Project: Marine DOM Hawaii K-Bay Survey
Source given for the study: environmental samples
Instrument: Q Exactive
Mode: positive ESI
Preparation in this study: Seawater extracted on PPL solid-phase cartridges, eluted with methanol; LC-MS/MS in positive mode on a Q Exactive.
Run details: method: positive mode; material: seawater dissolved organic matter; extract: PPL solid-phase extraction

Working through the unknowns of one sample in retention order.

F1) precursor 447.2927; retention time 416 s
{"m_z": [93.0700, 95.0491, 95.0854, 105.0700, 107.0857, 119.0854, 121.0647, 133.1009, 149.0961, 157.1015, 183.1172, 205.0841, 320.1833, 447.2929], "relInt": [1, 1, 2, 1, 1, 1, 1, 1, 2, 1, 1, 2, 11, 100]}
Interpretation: Fragments with one fitting formula: 157.1015 C12H13+, 95.0854 C7H11+, 93.0700 C7H9+. No confident formula. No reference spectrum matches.

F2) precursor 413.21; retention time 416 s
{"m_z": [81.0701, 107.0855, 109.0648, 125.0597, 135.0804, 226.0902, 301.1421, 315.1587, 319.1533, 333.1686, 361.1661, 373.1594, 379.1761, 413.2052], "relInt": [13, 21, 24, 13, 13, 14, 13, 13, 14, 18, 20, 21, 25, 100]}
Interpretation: Fragments with one fitting formula: 107.0855 C8H11+, 81.0701 C6H9+. No confident formula. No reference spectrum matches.

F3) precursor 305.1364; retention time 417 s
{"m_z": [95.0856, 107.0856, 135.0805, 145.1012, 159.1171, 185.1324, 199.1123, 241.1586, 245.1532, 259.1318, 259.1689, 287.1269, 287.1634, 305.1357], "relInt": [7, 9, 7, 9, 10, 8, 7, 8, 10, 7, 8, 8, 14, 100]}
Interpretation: Fragments with one fitting formula: 159.1171 C12H15+, 145.1012 C11H13+, 107.0856 C8H11+. No confident formula. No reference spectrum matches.

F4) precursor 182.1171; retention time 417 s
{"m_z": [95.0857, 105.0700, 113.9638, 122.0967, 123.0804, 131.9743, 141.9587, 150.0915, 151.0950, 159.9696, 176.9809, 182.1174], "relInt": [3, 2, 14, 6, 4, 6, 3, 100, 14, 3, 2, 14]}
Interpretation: Fragments with one fitting formula: 122.0967 C8H12N+. No confident formula. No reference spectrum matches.

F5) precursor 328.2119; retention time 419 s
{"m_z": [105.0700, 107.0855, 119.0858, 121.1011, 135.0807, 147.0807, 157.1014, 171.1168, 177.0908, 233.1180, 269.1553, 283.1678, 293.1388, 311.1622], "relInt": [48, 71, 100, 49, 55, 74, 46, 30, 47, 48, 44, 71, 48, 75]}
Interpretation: Fragments with one fitting formula: 121.1011 C9H13+, 119.0858 C9H11+, 107.0855 C8H11+. No confident formula. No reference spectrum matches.

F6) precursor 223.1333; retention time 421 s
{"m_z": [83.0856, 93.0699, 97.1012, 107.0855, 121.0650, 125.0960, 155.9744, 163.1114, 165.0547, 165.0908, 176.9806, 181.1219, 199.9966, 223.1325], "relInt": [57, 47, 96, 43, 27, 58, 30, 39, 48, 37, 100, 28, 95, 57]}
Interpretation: Fragments with one fitting formula: 97.1012 C7H13+, 93.0699 C7H9+, 83.0856 C6H11+. No confident formula. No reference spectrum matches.

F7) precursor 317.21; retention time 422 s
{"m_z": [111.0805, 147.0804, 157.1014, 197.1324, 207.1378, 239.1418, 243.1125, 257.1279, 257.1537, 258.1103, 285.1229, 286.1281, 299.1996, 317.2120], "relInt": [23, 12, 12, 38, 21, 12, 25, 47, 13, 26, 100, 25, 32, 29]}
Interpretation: Fragments with one fitting formula: 157.1014 C12H13+. No confident formula. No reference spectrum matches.

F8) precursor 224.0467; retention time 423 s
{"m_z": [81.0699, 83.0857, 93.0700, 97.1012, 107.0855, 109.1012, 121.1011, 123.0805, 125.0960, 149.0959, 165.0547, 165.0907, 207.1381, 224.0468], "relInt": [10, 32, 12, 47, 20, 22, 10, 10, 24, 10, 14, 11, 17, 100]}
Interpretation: Fragments with one fitting formula: 107.0855 C8H11+, 93.0700 C7H9+, 81.0699 C6H9+. No confident formula. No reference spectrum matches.

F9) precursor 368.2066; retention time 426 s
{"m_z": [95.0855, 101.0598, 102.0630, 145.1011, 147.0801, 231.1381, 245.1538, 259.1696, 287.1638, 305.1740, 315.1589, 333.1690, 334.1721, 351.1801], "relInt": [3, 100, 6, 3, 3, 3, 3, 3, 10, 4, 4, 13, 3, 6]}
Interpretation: No confident formula. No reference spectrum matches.

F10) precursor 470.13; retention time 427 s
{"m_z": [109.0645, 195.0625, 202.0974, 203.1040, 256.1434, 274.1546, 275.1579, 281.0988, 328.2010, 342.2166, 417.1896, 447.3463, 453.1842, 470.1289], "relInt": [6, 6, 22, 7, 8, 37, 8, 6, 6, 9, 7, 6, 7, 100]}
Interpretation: No confident formula. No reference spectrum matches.

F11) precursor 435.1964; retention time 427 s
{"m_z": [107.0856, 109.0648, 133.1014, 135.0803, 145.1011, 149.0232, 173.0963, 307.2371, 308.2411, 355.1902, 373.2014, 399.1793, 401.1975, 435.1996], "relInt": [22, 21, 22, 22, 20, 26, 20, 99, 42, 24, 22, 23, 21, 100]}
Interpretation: Fragments with one fitting formula: 145.1011 C11H13+, 133.1014 C10H13+, 107.0856 C8H11+. No confident formula. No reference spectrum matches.

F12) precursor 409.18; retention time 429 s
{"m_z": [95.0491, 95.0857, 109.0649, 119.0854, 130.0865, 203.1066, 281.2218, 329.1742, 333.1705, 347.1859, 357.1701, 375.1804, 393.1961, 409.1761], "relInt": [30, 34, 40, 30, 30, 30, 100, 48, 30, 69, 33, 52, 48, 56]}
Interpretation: Fragments with one fitting formula: 119.0854 C9H11+, 95.0857 C7H11+. No confident formula. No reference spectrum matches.

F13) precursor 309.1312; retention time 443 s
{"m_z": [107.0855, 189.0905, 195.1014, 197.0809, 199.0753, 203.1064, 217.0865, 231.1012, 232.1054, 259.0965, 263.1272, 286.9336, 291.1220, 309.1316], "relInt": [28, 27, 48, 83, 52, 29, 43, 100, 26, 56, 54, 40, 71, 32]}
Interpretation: Fragments with one fitting formula: 107.0855 C8H11+. No confident formula. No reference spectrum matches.

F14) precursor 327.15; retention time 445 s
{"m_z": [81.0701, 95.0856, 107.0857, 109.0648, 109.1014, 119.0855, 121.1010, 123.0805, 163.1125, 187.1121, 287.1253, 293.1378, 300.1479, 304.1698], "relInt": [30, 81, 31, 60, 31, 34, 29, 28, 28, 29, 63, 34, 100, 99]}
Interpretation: Fragments with one fitting formula: 119.0855 C9H11+, 107.0857 C8H11+, 95.0856 C7H11+. No confident formula. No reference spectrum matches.

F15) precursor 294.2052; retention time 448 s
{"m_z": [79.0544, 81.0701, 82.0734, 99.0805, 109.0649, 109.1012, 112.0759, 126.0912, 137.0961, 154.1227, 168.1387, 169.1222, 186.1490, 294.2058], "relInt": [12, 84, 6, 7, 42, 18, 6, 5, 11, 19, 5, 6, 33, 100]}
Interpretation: Fragments with one fitting formula: 109.1012 C8H13+, 81.0701 C6H9+, 79.0544 C6H7+. No confident formula. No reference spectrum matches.

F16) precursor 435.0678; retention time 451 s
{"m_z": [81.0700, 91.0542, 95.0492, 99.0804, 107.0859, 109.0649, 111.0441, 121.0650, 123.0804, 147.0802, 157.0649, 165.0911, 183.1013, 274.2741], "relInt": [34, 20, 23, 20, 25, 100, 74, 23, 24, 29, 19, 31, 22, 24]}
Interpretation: Fragments with one fitting formula: 107.0859 C8H11+, 91.0542 C7H7+, 81.0700 C6H9+. Possible markers: 91.0542 (benzyl or tropylium). No confident formula. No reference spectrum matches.

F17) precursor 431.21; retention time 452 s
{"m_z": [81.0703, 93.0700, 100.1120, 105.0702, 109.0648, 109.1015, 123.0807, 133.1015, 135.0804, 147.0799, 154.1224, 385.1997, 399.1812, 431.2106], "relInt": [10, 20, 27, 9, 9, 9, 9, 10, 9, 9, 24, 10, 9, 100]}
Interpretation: Fragments with one fitting formula: 133.1015 C10H13+, 100.1120 C6H14N+, 93.0700 C7H9+. No confident formula. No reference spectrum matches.

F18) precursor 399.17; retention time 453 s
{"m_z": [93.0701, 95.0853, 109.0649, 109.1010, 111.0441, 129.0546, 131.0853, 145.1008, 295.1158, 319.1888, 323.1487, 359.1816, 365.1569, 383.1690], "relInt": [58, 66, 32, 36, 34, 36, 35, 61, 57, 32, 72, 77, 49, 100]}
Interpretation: Fragments with one fitting formula: 145.1008 C11H13+, 95.0853 C7H11+, 93.0701 C7H9+. No confident formula. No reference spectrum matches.

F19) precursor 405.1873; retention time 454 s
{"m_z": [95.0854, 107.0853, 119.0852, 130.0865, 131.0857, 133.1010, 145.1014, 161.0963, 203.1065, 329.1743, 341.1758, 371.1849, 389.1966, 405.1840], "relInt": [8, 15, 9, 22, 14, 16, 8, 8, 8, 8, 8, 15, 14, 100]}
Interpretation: Fragments with one fitting formula: 133.1010 C10H13+, 131.0857 C10H11+, 107.0853 C8H11+. No confident formula. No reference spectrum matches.

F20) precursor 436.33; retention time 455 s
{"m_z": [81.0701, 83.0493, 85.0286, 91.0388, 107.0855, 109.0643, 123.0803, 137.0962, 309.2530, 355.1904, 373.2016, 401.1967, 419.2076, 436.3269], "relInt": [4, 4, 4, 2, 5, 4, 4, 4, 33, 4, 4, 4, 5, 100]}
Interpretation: Fragments with one fitting formula: 107.0855 C8H11+, 85.0286 C4H5O2+, 81.0701 C6H9+. No confident formula. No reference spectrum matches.

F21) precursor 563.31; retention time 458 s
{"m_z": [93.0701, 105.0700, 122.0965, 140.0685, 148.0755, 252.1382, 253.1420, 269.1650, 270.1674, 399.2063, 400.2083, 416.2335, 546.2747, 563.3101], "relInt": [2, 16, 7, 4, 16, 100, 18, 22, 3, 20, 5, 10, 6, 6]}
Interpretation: Fragments with one fitting formula: 122.0965 C8H12N+, 105.0700 C8H9+. No confident formula. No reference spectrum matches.

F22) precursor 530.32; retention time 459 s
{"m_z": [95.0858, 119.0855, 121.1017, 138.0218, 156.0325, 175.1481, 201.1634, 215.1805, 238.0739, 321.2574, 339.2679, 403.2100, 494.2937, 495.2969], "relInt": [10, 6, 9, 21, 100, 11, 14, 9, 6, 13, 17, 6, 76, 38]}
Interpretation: Fragments with one fitting formula: 121.1017 C9H13+, 119.0855 C9H11+, 95.0858 C7H11+. No confident formula. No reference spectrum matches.

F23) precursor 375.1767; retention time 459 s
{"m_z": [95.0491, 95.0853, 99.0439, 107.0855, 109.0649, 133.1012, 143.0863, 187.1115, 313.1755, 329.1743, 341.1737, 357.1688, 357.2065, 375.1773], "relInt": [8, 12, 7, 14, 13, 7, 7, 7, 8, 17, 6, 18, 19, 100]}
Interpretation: Fragments with one fitting formula: 133.1012 C10H13+, 107.0855 C8H11+, 95.0853 C7H11+. No confident formula. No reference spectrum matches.

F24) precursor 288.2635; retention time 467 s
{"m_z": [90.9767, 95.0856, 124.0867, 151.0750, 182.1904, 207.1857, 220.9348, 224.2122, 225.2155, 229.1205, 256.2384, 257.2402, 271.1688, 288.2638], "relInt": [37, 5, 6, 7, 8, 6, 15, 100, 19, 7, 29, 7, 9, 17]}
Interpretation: No confident formula. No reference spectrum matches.

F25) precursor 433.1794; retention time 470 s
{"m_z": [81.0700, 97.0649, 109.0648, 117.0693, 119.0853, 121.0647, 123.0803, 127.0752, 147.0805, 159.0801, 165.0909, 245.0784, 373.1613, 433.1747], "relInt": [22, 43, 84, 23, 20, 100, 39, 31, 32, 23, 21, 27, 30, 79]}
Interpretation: Fragments with one fitting formula: 119.0853 C9H11+, 117.0693 C9H9+, 81.0700 C6H9+. No confident formula. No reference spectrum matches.

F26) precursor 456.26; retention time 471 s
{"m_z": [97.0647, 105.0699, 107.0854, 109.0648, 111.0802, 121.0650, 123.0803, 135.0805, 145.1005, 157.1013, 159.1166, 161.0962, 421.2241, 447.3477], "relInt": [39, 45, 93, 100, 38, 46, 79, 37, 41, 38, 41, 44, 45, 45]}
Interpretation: Fragments with one fitting formula: 145.1005 C11H13+, 107.0854 C8H11+, 105.0699 C8H9+. No confident formula. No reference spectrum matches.

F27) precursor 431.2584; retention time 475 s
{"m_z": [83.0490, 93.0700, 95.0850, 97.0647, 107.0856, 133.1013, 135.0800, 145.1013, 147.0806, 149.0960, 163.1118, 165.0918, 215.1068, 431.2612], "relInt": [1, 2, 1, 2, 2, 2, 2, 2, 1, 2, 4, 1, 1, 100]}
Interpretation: Fragments with one fitting formula: 145.1013 C11H13+, 107.0856 C8H11+, 93.0700 C7H9+. No confident formula. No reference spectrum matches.

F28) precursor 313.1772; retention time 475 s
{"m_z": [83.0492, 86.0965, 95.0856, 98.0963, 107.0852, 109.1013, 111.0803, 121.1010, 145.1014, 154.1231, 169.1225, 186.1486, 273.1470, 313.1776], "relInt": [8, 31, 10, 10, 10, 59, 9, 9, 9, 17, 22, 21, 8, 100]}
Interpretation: Fragments with one fitting formula: 154.1231 C9H16NO+, 109.1013 C8H13+, 86.0965 C5H12N+. Possible markers: 86.0965 (leucine or isoleucine immonium). No confident formula. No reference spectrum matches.

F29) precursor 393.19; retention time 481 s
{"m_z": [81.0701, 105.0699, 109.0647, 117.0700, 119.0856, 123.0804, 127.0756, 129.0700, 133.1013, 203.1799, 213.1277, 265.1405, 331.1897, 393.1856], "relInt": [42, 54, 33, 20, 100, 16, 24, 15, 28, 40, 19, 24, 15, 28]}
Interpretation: Fragments with one fitting formula: 119.0856 C9H11+, 105.0699 C8H9+, 81.0701 C6H9+. No confident formula. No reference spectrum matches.
